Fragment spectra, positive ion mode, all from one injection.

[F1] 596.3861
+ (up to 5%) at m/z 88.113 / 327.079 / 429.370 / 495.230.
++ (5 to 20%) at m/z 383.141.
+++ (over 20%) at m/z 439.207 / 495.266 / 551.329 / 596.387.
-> Mass differences fit C2H7N to 551.329. Ranked ion formulas (unconfirmed): C29H55N3NaO8+ 0.08. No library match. RT 5.6 min.

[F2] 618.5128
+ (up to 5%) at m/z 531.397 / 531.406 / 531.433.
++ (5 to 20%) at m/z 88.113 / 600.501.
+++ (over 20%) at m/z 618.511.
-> Low-mass fragments fit 88.113 C5H14N+. Ranked ion formulas (unconfirmed): C35H72NO5S+ 0.14. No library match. RT 5.8 min.

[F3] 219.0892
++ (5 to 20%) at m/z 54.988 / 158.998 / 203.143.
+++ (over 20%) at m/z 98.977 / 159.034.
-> Reads as metal adduct ion. RT 5.8 min.

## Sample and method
Method: positive mode
Run type: pooled QC
Data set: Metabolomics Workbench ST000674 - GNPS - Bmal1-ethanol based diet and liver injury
